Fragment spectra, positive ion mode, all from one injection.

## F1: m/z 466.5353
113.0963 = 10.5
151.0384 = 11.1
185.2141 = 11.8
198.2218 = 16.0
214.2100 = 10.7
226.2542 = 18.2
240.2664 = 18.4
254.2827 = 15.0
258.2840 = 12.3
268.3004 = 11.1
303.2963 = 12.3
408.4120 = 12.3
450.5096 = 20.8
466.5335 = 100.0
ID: Ion formula probably C32H68N+. RT = 772 s

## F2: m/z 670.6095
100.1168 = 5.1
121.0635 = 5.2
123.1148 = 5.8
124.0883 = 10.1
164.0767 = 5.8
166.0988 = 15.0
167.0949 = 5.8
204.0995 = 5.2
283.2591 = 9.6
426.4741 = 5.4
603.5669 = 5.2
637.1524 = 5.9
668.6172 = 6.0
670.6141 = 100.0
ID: The ion is C42H81NNaO3+. Another ion of the same compound would help confirm this. RT = 751 s

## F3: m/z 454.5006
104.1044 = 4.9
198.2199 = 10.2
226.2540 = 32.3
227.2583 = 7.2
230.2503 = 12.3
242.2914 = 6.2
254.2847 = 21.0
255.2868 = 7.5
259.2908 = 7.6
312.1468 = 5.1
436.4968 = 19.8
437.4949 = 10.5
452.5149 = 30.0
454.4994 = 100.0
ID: The ion is C30H64NO+. A better scan would help confirm this. RT = 698 s

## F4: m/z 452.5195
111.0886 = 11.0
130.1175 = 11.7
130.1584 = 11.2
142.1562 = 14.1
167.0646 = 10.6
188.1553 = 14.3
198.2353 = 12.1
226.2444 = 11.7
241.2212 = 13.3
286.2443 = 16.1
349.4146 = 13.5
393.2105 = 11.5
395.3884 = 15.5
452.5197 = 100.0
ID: Ion formula probably C31H66N+. A better scan would help confirm this. Some main peaks are unassigned, so the spectrum may be mixed. RT = 618 s

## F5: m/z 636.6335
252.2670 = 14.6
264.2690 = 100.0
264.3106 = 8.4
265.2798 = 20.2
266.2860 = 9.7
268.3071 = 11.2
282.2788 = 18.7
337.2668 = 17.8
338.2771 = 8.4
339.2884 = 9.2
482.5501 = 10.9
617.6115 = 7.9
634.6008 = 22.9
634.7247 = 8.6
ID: A weak lead: Cer 41:1;O2, C41H81NO3, [M+H]+. A better scan would help confirm this. RT = 699 s

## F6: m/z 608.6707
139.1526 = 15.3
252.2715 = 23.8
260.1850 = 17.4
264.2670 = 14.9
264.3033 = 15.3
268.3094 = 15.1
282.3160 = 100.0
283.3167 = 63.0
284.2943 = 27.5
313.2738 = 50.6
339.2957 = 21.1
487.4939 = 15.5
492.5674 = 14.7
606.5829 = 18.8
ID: Ion formula probably C41H86NO+. Some main peaks are unassigned, so the spectrum may be mixed. RT = 764 s

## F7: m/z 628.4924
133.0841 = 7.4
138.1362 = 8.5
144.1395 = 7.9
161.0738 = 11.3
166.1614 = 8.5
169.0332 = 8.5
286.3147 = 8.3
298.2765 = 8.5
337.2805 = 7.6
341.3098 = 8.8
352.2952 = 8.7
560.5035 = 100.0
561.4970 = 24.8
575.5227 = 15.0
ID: No annotation. RT = 653 s

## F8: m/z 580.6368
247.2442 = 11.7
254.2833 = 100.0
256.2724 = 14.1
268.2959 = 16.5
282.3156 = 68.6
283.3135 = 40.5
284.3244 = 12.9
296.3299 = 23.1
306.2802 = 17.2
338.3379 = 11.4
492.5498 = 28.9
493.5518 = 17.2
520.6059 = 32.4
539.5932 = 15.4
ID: Ion formula probably C39H82NO+. A better scan would help confirm this. RT = 674 s

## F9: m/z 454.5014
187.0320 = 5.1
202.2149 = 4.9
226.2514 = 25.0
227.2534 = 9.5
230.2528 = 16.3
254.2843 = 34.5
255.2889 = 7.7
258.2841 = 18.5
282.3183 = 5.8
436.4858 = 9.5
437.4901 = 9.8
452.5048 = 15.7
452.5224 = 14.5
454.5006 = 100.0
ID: The ion is C30H64NO+. A better scan would help confirm this. RT = 699 s

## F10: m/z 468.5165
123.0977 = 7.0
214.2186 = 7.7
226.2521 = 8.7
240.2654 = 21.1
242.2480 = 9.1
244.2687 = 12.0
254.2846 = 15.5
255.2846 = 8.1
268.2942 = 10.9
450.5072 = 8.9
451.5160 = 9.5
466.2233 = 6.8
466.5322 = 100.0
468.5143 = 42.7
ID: Ion formula probably C31H66NO+. A better scan would help confirm this. Some main peaks are unassigned, so the spectrum may be mixed. RT = 757 s

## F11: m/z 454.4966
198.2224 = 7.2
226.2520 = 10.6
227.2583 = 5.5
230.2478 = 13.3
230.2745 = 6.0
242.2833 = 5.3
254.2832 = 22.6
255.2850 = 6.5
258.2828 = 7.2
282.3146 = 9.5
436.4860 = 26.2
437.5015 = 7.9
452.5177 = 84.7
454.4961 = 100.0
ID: Precursor loses H2O to 436.4860. C30H64NO+; most likely C30H63NO as [M+H]+. No structure assigned. RT = 686 s

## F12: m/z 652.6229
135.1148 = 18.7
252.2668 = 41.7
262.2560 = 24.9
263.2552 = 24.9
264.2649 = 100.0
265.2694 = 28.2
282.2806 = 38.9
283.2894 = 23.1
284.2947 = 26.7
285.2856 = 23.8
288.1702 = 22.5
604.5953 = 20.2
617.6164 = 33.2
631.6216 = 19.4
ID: Ion formula probably C41H82NO4+. Some main peaks are unassigned, so the spectrum may be mixed. RT = 771 s

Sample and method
Source given for the study: Pseudomonas aeruginosa group
MS platform: maXis
Sample: material: sputum culture in artificial CF medium; setting: pH 8; health: cystic fibrosis
Project: WinCF pH Experiments
